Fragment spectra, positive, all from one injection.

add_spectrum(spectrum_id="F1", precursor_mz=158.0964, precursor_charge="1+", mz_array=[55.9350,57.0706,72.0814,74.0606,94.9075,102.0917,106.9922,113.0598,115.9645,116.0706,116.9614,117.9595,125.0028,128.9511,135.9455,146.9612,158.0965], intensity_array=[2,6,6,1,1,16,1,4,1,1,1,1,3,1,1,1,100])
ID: Ion formula probably C11H12N+. Possibly formed in the source. Retention time: 591 s.

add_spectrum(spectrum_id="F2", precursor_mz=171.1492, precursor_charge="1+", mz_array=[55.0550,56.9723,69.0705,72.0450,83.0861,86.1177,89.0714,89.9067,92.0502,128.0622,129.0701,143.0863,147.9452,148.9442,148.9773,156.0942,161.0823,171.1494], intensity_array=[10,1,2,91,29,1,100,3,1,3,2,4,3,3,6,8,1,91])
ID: Peaks explained: 89.0714 C3H9N2O+, 83.0861 C6H11+, 72.0450 C3H6NO+, 55.0550 C4H7+. Ion C9H19N2O+, likely [M+H]+ of C9H18N2O; structure open. (p = 0.89). Retention time: 590 s.
Ranked candidates for C9H18N2O [M+H]+: 0.14 3-Cyclohexyl-1,1-dimethylurea, CN(C)C(=O)NC1CCCCC1; 0.86 other

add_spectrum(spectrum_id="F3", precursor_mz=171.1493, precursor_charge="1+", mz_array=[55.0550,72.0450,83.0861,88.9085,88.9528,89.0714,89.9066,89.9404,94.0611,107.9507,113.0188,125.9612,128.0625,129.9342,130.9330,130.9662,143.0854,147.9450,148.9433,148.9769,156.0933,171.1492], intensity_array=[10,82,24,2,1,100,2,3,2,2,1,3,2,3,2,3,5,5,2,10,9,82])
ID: Assigned ions: 89.0714 C3H9N2O+, 83.0861 C6H11+, 72.0450 C3H6NO+. Tentatively 3-Cyclohexyl-1,1-dimethylurea, CN(C)C(=O)NC1CCCCC1 (C9H18N2O, [M+H]+). (p = 0.55). Retention time: 579 s.
Ranked candidates for C9H18N2O [M+H]+: 0.55 3-Cyclohexyl-1,1-dimethylurea, CN(C)C(=O)NC1CCCCC1; 0.45 other

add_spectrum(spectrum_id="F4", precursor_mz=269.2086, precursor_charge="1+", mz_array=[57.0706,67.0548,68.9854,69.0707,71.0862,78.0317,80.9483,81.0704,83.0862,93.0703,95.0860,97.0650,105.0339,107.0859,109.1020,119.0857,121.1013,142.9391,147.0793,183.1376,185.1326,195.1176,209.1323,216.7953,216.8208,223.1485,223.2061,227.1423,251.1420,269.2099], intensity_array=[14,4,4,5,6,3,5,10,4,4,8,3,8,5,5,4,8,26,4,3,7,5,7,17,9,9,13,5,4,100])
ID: Composition C14H30NaO3+; not identified further. Another ion of the same compound would help confirm this. Retention time: 595 s.

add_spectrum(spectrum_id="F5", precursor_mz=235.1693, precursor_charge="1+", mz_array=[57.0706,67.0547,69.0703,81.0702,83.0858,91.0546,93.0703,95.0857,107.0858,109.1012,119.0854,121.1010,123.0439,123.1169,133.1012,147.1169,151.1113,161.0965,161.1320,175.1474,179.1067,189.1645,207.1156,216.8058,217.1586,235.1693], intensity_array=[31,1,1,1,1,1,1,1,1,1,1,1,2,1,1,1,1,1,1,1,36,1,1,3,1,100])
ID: Neutral losses: C4H8 to 179.1067. Main product ions: 179.1067 C11H15O2+, 57.0706 C4H9+. [M+H]+ of C15H22O2, probably 3,5-Ditert-butyl-4-hydroxybenzaldehyde, CC(C)(C)c1cc(C=O)cc(C(C)(C)C)c1O. (p = 0.87). Retention time: 605 s.
Ranked candidates for C15H22O2 [M+H]+: 0.87 3,5-Ditert-butyl-4-hydroxybenzaldehyde, CC(C)(C)c1cc(C=O)cc(C(C)(C)C)c1O; 0.06 3,5-Di-tert-butylsalicylaldehyde, CC(C)(C)c1cc(C=O)c(O)c(C(C)(C)C)c1; 0.07 other

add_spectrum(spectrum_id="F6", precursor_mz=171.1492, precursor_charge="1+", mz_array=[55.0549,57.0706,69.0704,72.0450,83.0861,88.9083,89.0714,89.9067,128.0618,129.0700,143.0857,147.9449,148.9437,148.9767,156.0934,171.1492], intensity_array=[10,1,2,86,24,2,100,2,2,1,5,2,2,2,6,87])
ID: Fragments: 89.0714 C3H9N2O+, 72.0450 C3H6NO+. Ion C9H19N2O+, likely [M+H]+ of C9H18N2O; structure open. (p = 0.90). Retention time: 606 s.
Ranked candidates for C9H18N2O [M+H]+: 0.14 3-Cyclohexyl-1,1-dimethylurea, CN(C)C(=O)NC1CCCCC1; 0.86 other

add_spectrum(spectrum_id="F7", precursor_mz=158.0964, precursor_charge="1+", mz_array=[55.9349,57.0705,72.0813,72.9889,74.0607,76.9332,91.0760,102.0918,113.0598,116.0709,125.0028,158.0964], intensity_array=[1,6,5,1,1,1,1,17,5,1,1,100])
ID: Small ions: 57.0705 C4H9+. Retention time: 607 s.

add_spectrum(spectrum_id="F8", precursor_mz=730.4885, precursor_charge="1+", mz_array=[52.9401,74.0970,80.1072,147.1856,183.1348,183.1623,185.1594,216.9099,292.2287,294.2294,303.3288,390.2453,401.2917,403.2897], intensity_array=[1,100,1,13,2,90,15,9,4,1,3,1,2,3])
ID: Small ions: 74.0970 C4H12N+. Ranked ion formulas (unconfirmed): C42H68NO9+, score 0.47. Retention time: 588 s.

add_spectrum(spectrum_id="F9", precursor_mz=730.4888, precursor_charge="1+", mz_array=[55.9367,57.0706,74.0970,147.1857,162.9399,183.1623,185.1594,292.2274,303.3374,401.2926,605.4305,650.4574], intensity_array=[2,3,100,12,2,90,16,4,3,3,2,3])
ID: Ranked ion formulas (unconfirmed): C42H68NO9+, score 0.58. If right, neutral C42H67NO9, [M+H]+. If C42H68NO9+: fragments: 292.2274 C18H30NO2+, 74.0970 C4H12N+. Retention time: 594 s.

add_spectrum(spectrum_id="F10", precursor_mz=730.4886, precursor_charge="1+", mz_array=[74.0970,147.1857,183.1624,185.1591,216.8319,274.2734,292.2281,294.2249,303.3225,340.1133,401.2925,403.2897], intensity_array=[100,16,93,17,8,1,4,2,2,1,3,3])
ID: Small ions: 74.0970 C4H12N+. Ranked ion formulas (unconfirmed): C42H68NO9+, score 0.48. Retention time: 612 s.

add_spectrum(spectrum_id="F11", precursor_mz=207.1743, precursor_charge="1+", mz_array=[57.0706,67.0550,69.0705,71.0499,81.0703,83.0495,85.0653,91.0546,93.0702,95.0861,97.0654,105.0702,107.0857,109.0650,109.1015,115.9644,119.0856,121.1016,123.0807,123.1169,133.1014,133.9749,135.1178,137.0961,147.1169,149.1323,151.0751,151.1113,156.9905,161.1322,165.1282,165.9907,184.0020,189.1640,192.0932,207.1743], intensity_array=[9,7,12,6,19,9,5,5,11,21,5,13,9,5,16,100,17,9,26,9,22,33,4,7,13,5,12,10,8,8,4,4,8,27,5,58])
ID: Neutral losses: H2O to 189.1640. Peaks explained: 189.1640 C14H21+, 133.1014 C10H13+, 123.0807 C8H11O+. Composition C14H23O+; not identified further. (p = 1.00). Retention time: 591 s.
Ranked candidates for C14H22O [M+H]+: 0.13 tetradeca-3,5,7-trien-2-one, CCCCCCC=CC=CC=CC(C)=O; 0.87 other

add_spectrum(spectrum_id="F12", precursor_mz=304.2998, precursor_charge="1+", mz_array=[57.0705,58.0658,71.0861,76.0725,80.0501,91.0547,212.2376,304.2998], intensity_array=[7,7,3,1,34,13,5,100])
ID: Main product ions: 91.0547 C7H7+, 80.0501 C5H6N+, 57.0705 C4H9+. Likely Benzododecinium, CCCCCCCCCCCC[N+](C)(C)Cc1ccccc1 or a close isomer (C21H38N, [M]+). (p = 0.70). Retention time: 608 s.
Ranked candidates for C21H38N [M]+: 0.70 Benzododecinium, CCCCCCCCCCCC[N+](C)(C)Cc1ccccc1; 0.06 Cetylpyridinium, CCCCCCCCCCCCCCCC[n+]1ccccc1; 0.24 other

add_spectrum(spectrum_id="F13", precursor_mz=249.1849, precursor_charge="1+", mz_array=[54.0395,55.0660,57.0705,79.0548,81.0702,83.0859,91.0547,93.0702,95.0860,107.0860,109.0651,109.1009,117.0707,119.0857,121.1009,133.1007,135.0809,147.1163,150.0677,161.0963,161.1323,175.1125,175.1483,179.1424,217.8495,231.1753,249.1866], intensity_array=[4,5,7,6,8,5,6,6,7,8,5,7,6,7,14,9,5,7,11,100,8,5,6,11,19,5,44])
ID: Fragments: 161.0963 C11H13O+, 133.1007 C10H13+, 121.1009 C9H13+. Ion C16H25O2+, likely [M+H]+ of C16H24O2; structure open. (p = 0.79). Retention time: 592 s.

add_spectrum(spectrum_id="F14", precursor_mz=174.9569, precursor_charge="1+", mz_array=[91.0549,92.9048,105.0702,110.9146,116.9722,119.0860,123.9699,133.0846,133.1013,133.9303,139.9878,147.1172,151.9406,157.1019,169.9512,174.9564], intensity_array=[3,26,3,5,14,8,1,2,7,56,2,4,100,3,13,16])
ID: Reads as inorganic or metal-containing ion. (p = 0.80). Retention time: 579 s.

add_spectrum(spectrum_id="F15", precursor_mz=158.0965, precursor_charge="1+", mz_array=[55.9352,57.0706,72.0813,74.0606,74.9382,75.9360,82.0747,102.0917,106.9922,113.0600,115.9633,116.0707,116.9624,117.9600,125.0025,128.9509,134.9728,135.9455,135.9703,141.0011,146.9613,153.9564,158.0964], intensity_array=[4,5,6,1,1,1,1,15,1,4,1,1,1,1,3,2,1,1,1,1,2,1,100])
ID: No annotation. Retention time: 586 s.

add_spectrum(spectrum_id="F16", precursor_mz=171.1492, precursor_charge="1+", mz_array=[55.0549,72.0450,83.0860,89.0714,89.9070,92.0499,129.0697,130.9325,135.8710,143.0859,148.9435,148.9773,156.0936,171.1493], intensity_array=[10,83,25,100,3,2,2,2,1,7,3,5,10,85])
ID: Ion C9H19N2O+, likely [M+H]+ of C9H18N2O; structure open. (p = 0.89). Retention time: 596 s.
Ranked candidates for C9H18N2O [M+H]+: 0.14 3-Cyclohexyl-1,1-dimethylurea, CN(C)C(=O)NC1CCCCC1; 0.86 other

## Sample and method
Source given for the study: environmental samples
Acquired on: Q Exactive HF
Preparation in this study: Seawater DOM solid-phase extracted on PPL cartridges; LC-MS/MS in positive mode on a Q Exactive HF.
Method: LC-MS/MS positive mode, Q Exactive HF
Setting: incubation experiment E3
Extract: PPL solid-phase extraction
Material: seawater dissolved organic matter
Title: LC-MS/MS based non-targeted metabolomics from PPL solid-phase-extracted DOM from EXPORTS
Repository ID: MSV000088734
